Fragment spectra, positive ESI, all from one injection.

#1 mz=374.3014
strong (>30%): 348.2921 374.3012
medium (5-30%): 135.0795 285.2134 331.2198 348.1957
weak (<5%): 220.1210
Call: Ion formula probably C22H41NNaO2+. This ion alone may not settle the call. It comes off at 122 s.

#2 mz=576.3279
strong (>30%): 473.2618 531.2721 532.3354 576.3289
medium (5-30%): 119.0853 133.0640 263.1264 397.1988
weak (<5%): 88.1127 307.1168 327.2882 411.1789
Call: Neutral losses: C2H7N to 531.2721. By mass alone: 119.0853 C9H11+, 88.1127 C5H14N+. Tentative formulas, best first: C28H51NO9P+ 0.25. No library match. It comes off at 123 s.

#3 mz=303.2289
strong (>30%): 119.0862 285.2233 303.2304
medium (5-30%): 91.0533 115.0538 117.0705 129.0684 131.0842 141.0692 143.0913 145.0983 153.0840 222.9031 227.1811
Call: Ion formula probably C20H31O2+. Estimated probability 0.70. It comes off at 124 s.
Assigned peaks: 91.0533 = C7H7+; 115.0538 = C9H7+; 117.0705 = C9H9+; 119.0862 = C9H11+; 129.0684 = C10H9+; 131.0842 = C10H11+; 141.0692 = C11H9+; 285.2233 = C20H29O+ loss of H2O; 303.2304 = C20H31O2+ precursor

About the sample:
Run details: run type: pooled QC
Project: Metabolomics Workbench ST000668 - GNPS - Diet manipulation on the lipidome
